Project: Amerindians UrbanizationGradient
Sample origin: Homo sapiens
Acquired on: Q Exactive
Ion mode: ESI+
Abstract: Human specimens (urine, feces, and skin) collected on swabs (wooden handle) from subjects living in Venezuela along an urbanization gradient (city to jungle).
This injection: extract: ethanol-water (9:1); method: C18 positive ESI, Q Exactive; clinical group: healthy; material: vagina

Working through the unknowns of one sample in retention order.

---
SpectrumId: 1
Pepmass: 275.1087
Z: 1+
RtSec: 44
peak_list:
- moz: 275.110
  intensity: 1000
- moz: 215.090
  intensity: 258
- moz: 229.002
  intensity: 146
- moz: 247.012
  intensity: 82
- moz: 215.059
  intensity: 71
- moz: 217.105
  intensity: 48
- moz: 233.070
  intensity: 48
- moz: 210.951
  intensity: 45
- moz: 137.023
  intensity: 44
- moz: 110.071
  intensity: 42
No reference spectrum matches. No formula scored well. Small ions: 110.071 C5H8N3+. Often a marker: 110.071 (histidine immonium); isomers are possible.

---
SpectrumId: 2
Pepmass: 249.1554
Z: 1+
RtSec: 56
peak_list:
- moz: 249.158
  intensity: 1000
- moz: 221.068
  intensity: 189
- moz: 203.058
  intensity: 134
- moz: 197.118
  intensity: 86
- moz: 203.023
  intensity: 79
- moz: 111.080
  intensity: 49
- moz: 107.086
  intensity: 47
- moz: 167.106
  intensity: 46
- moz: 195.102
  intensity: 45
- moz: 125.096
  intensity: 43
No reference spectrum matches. No formula scored well.

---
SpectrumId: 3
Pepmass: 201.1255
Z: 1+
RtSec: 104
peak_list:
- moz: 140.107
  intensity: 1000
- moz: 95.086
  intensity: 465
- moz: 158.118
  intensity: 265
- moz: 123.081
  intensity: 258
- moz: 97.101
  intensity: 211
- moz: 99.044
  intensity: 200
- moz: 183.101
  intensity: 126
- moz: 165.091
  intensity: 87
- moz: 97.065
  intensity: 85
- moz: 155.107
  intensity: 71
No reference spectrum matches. No formula scored well. Small ions: 158.118 C8H16NO2+, 155.107 C9H15O2+, 123.081 C8H11O+, 97.101 C7H13+, 97.065 C6H9O+, 95.086 C7H11+.

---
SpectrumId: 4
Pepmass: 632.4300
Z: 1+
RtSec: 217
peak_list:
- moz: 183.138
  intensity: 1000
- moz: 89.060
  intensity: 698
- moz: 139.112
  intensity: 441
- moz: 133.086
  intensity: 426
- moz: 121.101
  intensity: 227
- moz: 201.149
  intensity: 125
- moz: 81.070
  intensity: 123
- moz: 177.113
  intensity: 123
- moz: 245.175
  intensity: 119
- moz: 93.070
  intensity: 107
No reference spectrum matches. Formula candidates: C33H63NO8P+, score 0.41. Small ions: 139.112 C9H15O+, 133.086 C6H13O3+, 121.101 C9H13+, 93.070 C7H9+, 89.060 C4H9O2+, 81.070 C6H9+. Often a marker: 133.086 (polyethylene glycol unit), 89.060 (polyethylene glycol unit); isomers are possible.

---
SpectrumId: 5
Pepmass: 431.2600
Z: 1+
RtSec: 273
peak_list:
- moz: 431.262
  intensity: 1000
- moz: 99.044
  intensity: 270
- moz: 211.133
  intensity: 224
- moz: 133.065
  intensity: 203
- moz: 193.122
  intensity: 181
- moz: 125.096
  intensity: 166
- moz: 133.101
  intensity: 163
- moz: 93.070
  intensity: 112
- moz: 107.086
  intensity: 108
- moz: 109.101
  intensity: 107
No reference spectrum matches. Formula candidates: C29H35O3+, score 0.19. Small ions: 133.101 C10H13+, 125.096 C8H13O+, 109.101 C8H13+, 107.086 C8H11+, 99.044 C5H7O2+, 93.070 C7H9+.

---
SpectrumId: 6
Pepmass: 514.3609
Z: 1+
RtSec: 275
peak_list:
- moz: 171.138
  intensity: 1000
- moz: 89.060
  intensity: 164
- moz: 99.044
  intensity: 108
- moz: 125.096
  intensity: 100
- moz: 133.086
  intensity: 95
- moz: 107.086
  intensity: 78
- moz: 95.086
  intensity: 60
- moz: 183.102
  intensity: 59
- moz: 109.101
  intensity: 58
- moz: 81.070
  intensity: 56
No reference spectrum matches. No formula scored well. Small ions: 171.138 C10H19O2+, 133.086 C6H13O3+, 125.096 C8H13O+, 109.101 C8H13+, 107.086 C8H11+, 99.044 C5H7O2+, 95.086 C7H11+, 89.060 C4H9O2+, 81.070 C6H9+. Often a marker: 89.060 (polyethylene glycol unit); isomers are possible.

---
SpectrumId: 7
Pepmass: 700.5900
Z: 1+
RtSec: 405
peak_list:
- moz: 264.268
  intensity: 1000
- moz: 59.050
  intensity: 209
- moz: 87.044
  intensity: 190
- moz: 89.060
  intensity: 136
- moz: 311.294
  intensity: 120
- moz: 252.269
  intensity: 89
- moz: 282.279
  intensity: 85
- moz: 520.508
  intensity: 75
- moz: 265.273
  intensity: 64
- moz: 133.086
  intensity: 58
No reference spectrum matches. Formula candidates: C44H78NO5+, score 0.32. Small ions: 133.086 C6H13O3+, 89.060 C4H9O2+, 87.044 C4H7O2+, 59.050 C3H7O+.

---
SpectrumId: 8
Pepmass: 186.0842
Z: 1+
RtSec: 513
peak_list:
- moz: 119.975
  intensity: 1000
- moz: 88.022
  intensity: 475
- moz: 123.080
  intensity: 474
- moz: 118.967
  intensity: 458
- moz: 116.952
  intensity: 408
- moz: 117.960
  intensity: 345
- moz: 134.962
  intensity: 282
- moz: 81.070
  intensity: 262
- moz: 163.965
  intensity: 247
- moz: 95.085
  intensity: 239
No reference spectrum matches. No formula scored well.
